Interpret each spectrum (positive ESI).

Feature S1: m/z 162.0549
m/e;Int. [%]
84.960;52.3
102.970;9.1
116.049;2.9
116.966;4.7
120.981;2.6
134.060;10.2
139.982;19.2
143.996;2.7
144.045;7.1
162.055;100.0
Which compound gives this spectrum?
Best ion formula, uncertain: C9H8NO2+. It comes off at 2.0 min.

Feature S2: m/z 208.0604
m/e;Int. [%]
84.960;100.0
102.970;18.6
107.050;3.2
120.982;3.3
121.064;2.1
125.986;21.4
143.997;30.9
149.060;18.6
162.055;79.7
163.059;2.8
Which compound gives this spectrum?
C10H10NO4+; most likely C10H9NO4 as [M+H]+. No structure assigned. Much of the strong signal is not assigned to this ion. It comes off at 2.0 min.

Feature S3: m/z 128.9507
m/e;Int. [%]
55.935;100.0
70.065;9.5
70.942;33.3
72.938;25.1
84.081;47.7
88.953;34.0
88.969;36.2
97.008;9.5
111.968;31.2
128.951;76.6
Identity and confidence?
Likely inorganic or metal-containing ion. Confidence 0.80. It comes off at 2.0 min.

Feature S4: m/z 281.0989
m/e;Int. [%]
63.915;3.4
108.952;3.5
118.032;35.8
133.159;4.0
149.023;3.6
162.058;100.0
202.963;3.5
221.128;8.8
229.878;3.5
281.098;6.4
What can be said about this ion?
[M+H]+ of C10H20N2O3S2; a weak lead is H-met-met-oh, CSCCC(N)C(=O)NC(CCSC)C(=O)O or something close to it. This scan alone may not settle the call. Confidence 0.64. It comes off at 2.0 min.
Fragment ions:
281.098: C10H21N2O3S2+ precursor
162.058: C6H12NO2S+
118.032: C4H8NOS+
Structure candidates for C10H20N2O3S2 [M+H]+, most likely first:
H-met-met-oh, CSCCC(N)C(=O)NC(CCSC)C(=O)O, p=0.64
something else, p=0.36

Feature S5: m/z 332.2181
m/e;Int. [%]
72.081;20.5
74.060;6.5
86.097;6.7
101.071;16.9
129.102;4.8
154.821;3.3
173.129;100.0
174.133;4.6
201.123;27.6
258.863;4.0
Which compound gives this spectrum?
C15H30N3O5+; most likely C15H29N3O5 as [M+H]+. No structure assigned. Confidence 0.99. It comes off at 2.1 min.
Fragment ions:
201.123: C9H17N2O3+
173.129: C8H17N2O2+
129.102: C6H13N2O+
101.071: C4H9N2O+
86.097: C5H12N+
74.060: C3H8NO+
72.081: C4H10N+
Structure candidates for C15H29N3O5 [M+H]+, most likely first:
Thr-Val-Leu, CC(C)CC(NC(=O)C(NC(=O)C(N)C(C)O)C(C)C)C(=O)O, p=0.21
Thr-Val-Ile, CCC(C)C(NC(=O)C(NC(=O)C(N)C(C)O)C(C)C)C(=O)O, p=0.09
something else, p=0.70

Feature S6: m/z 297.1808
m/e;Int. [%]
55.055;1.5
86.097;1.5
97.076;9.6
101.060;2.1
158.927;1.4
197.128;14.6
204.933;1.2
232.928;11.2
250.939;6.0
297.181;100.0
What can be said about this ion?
Best ion formula, uncertain: C15H25N2O4+. Confidence 0.63. It comes off at 2.1 min.
Fragment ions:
297.181: C15H25N2O4+ precursor
197.128: C10H17N2O2+
101.060: C5H9O2+
97.076: C5H9N2+
86.097: C5H12N+
55.055: C4H7+

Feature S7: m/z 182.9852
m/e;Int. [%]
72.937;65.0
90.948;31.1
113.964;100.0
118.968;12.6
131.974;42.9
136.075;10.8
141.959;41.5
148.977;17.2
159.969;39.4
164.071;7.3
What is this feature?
Likely inorganic or metal-containing ion. Confidence 0.80. It comes off at 2.1 min.

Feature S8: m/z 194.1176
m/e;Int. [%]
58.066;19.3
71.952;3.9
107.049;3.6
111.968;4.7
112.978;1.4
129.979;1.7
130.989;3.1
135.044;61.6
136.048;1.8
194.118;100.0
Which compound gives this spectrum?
[M]+ of C11H16NO2; a weak lead is (4-carboxyphenyl)methyl-trimethylazanium, C[N+](C)(C)Cc1ccc(C(=O)O)cc1 or something close to it. Confidence 0.52. It comes off at 2.1 min.
Fragment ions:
194.118: C11H16NO2+ precursor
135.044: C8H7O2+ (C3H9N lost)
107.049: C7H7O+ (C4H9NO lost)
58.066: C3H8N+
Structure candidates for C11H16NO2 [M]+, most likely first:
(4-carboxyphenyl)methyl-trimethylazanium, C[N+](C)(C)Cc1ccc(C(=O)O)cc1, p=0.48
(3-carboxyphenyl)methyl-trimethylazanium, C[N+](C)(C)Cc1cccc(C(=O)O)c1, p=0.06
something else, p=0.46

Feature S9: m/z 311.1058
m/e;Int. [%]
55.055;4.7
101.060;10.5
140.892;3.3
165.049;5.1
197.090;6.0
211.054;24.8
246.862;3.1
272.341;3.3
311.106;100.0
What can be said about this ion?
Candidate ion formulas, none certain: C14H19N2O4S+ (score 0.45, explains 62%); C22H15O2+ (score 0.08, explains 51%). Precursor loses C6H10O4 to 165.049. Small ions: 101.060 C5H9O2+, 55.055 C4H7+. It comes off at 2.2 min.

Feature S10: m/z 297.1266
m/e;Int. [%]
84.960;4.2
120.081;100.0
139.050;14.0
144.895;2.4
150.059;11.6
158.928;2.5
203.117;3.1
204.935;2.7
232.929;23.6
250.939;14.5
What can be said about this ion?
Likely H-Phe-Met-OH, CSCCC(NC(=O)C(N)Cc1ccccc1)C(=O)O or a close isomer (C14H20N2O3S, [M+H]+). Class: Carboxylic acids and derivatives. Confidence 0.73. It comes off at 2.2 min.
Fragment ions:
150.059: C5H12NO2S+
139.050: C6H7N2O2+
120.081: C8H10N+
Structure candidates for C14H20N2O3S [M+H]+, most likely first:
H-Phe-Met-OH, CSCCC(NC(=O)C(N)Cc1ccccc1)C(=O)O, p=0.73
something else, p=0.27

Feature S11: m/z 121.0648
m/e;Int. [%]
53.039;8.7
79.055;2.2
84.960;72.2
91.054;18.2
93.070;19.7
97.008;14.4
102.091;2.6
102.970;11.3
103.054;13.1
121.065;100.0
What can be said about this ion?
The ion is C8H9O+. It comes off at 2.2 min.

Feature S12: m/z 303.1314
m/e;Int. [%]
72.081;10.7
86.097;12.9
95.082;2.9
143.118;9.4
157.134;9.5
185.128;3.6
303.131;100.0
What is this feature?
Likely Tyrosyl-Valine, CC(C)C(NC(=O)C(N)Cc1ccc(O)cc1)C(=O)O or a close isomer (C14H20N2O4, [M+Na]+). This ion alone may not settle the call. Confidence 0.90. It comes off at 2.2 min.
Fragment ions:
303.131: C14H20N2NaO4+ precursor
185.128: C9H17N2O2+
157.134: C8H17N2O+
143.118: C7H15N2O+
86.097: C5H12N+
72.081: C4H10N+

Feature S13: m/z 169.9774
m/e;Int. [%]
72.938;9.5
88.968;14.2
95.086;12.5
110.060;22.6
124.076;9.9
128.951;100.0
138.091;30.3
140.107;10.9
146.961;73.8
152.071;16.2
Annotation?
Probably not a sample metabolite as such: iron adduct ion, FeC4H6N2O2+. Confidence 0.91. It comes off at 2.2 min.

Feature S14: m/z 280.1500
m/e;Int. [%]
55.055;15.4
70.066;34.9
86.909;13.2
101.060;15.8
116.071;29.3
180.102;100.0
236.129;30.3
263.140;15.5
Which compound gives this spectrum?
Small ions: 116.071 C5H10NO2+, 101.060 C5H9O2+, 70.066 C4H8N+, 55.055 C4H7+. It comes off at 2.2 min.

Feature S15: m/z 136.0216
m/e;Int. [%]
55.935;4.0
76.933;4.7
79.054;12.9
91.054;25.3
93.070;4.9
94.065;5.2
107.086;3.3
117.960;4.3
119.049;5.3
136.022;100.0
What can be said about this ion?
Best ion formula, uncertain: C7H6NS+. This scan alone may not settle the call. It comes off at 2.2 min.

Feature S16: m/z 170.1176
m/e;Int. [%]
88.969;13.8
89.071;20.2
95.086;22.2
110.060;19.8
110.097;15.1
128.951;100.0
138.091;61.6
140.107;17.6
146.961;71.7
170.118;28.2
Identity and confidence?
C9H16NO2+; most likely C9H15NO2 as [M+H]+. No structure assigned. Much of the strong signal is not assigned to this ion. It comes off at 2.2 min.

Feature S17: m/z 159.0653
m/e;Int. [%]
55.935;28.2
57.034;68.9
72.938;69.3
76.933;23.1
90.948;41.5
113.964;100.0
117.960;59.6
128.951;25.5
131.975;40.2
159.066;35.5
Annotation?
Best ion formula, uncertain: C7H11O4+. This spectrum alone may not be enough to confirm it. Much of the strong signal is not assigned to this ion. It comes off at 2.3 min.

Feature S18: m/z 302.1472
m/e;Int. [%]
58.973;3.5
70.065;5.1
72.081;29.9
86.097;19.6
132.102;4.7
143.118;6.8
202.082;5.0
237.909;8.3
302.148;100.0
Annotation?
Small ions: 143.118 C7H15N2O+, 132.102 C6H14NO2+, 86.097 C5H12N+, 72.081 C4H10N+, 70.065 C4H8N+. It comes off at 2.3 min.

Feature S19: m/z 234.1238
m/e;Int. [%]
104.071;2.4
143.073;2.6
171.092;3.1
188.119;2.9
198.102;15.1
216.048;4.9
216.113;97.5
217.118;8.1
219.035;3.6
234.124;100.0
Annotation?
Best ion formula, uncertain: C12H16N3O2+. Confidence 0.62. It comes off at 2.3 min.
Fragment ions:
234.124: C12H16N3O2+ precursor
216.113: C12H14N3O+ (H2O lost)
198.102: C12H12N3+ (2 H2O lost)

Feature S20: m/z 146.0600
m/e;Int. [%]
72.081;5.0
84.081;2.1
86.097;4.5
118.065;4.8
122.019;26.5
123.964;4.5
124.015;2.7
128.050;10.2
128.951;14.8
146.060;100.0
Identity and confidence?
The ion is C9H8NO+. It comes off at 2.3 min.

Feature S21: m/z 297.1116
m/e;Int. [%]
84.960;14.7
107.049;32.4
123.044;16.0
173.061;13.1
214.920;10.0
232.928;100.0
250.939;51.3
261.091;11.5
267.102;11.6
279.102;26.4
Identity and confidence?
Best ion formula, uncertain: C18H17O4+. It comes off at 2.3 min.

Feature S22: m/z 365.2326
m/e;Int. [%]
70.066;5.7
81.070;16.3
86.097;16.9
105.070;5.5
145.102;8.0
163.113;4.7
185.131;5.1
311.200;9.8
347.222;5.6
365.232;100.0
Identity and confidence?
Candidate ion formulas, none certain: C22H29N4O+ (score 0.10, explains 72%). Precursor loses H2O to 347.222, 3 H2O to 311.200. Small ions: 163.113 C11H15O+, 145.102 C11H13+, 105.070 C8H9+, 86.097 C5H12N+, 81.070 C6H9+, 70.066 C4H8N+. It comes off at 2.3 min.

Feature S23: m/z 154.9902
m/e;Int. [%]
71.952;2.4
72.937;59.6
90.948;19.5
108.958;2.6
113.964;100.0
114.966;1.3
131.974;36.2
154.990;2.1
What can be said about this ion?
Likely inorganic or metal-containing ion. Confidence 0.80. It comes off at 2.3 min.

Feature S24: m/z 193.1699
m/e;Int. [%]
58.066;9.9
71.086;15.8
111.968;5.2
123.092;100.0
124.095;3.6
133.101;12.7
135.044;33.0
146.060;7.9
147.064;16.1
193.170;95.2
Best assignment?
Best ion formula, uncertain: C12H21N2+. Confidence 0.88. It comes off at 2.3 min.
Fragment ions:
193.170: C12H21N2+ precursor
133.101: C10H13+ (C2H8N2 lost)
123.092: C7H11N2+ (C5H10 lost)
71.086: C5H11+
58.066: C3H8N+

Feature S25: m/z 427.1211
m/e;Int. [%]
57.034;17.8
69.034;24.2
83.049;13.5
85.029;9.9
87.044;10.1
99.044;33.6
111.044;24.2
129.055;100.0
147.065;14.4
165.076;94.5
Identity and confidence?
Candidate ion formulas, none certain: C17H24NaO11+ (score 0.54, explains 83%); C23H23O6S+ (score 0.22, explains 83%). Top candidate: [M+Na]+ of C17H24O11. Under C17H24NaO11+: fragments: 165.076 C6H13O5+, 147.065 C6H11O4+, 129.055 C6H9O3+, 111.044 C6H7O2+, 99.044 C5H7O2+, 87.044 C4H7O2+, 85.029 C4H5O2+, 83.049 C5H7O+, 69.034 C4H5O+, 57.034 C3H5O+. It comes off at 2.3 min.

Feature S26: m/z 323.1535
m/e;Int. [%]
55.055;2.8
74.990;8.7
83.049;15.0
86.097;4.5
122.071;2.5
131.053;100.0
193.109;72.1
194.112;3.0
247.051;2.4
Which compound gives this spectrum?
Candidate ion formulas, none certain: C15H23N4O2S+ (score 0.76, explains 90%). Top candidate: [M+H]+ of C15H22N4O2S. Under C15H23N4O2S+: fragment formulas: 193.109 C9H13N4O+, 131.053 C6H11OS+, 86.097 C5H12N+, 83.049 C5H7O+, 74.990 C2H3OS+. It comes off at 2.3 min.

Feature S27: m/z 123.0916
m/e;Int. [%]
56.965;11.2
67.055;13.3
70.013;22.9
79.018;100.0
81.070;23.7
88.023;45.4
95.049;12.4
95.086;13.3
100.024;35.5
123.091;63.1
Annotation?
Best ion formula, uncertain: C7H11N2+. This scan alone may not settle the call. Much of the strong signal is not assigned to this ion. It comes off at 2.3 min.

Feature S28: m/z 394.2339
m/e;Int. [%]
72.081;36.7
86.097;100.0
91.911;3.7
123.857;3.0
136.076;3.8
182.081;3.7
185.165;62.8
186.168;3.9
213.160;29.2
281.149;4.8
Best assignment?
[M+H]+ of C20H31N3O5; a weak lead is Leu-Val-Tyr, CC(C)CC(N)C(=O)NC(C(=O)NC(Cc1ccc(O)cc1)C(=O)O)C(C)C or something close to it. Confidence 0.52. It comes off at 2.4 min.
Fragment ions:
281.149: C14H21N2O4+
213.160: C11H21N2O2+
185.165: C10H21N2O+
86.097: C5H12N+
72.081: C4H10N+
Structure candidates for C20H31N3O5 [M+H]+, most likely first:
Leu-Val-Tyr, CC(C)CC(N)C(=O)NC(C(=O)NC(Cc1ccc(O)cc1)C(=O)O)C(C)C, p=0.41
Ile-Val-Tyr, CCC(C)C(N)C(=O)NC(C(=O)NC(Cc1ccc(O)cc1)C(=O)O)C(C)C, p=0.12
something else, p=0.47

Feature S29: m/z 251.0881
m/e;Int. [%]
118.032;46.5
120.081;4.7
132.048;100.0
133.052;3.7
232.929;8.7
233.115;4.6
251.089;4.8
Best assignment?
Candidate ion formulas, none certain: C9H19N2O2S2+ (score 0.61, explains 73%). Top candidate: [M+H]+ of C9H18N2O2S2. Under C9H19N2O2S2+: main product ions: 132.048 C5H10NOS+, 120.081 C8H10N+, 118.032 C4H8NOS+. It comes off at 2.4 min.

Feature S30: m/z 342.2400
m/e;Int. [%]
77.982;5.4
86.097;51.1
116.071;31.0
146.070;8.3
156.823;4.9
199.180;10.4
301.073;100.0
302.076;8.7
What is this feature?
Small ions: 116.071 C5H10NO2+, 86.097 C5H12N+. It comes off at 2.4 min.

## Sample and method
Sample origin: Rattus norvegicus
Instrument: Q Exactive
Preparation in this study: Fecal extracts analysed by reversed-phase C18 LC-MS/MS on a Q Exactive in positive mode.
Sample metadata: material: feces; treatment: prebiotic diet; setting: chronic disruption of rhythms
Study: ONR Primary - Rat - fecal
